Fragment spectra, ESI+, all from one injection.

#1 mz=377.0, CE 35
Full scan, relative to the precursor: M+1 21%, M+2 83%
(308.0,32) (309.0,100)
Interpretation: Likely inorganic or metal-containing ion. A better scan would help confirm this. Observed at 1125 s.

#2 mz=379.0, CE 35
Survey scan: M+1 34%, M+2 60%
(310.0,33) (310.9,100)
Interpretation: Likely inorganic or metal-containing ion. A better scan would help confirm this. Observed at 1230 s.

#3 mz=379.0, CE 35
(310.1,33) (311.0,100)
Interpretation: Likely inorganic or metal-containing ion. A better scan would help confirm this. Observed at 1225 s.

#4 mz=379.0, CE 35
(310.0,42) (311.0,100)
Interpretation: Likely inorganic or metal-containing ion. A better scan would help confirm this. Observed at 1222 s.

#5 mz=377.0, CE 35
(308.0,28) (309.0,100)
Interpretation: Likely inorganic or metal-containing ion. A better scan would help confirm this. Observed at 1123 s.

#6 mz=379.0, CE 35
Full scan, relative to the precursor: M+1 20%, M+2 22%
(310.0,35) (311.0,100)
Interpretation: Likely inorganic or metal-containing ion. A better scan would help confirm this. Observed at 1240 s.

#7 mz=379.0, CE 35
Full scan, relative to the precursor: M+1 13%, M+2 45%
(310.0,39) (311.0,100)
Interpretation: Likely inorganic or metal-containing ion. A better scan would help confirm this. Observed at 1235 s.

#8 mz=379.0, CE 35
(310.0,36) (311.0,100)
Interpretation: Likely inorganic or metal-containing ion. A better scan would help confirm this. Observed at 1227 s.

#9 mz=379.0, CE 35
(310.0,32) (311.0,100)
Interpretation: Likely inorganic or metal-containing ion. Observed at 1116 s.

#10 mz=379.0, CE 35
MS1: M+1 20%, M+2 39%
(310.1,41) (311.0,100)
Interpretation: Likely inorganic or metal-containing ion. A better scan would help confirm this. Observed at 1232 s.

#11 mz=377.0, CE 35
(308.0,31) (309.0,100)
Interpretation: Likely inorganic or metal-containing ion. A better scan would help confirm this. Observed at 1132 s.

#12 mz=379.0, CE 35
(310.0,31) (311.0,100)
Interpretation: Likely inorganic or metal-containing ion. A better scan would help confirm this. Observed at 1224 s.

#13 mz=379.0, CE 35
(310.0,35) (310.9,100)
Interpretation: Likely inorganic or metal-containing ion. A better scan would help confirm this. Observed at 1228 s.

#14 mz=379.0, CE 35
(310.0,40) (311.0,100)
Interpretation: Likely inorganic or metal-containing ion. A better scan would help confirm this. Observed at 1237 s.

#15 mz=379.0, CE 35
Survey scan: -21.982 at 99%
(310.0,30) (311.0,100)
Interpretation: Likely inorganic or metal-containing ion. A better scan would help confirm this. Observed at 1219 s.

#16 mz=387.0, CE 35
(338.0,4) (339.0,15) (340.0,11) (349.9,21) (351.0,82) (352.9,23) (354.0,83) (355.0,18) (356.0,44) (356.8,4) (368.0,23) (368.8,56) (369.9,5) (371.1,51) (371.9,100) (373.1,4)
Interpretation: Likely inorganic or metal-containing ion. Observed at 1239 s.

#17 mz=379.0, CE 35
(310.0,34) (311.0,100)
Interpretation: Likely inorganic or metal-containing ion. A better scan would help confirm this. Observed at 1239 s.

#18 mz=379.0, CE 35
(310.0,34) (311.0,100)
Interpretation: Likely inorganic or metal-containing ion. A better scan would help confirm this. Observed at 1221 s.

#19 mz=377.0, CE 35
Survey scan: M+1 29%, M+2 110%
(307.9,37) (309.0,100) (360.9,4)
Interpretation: Likely inorganic or metal-containing ion. Observed at 1121 s.

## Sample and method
Acquired on: LTQ-FT (Thermo Fisher Scientific)
Sample metadata: blank or medium control
Data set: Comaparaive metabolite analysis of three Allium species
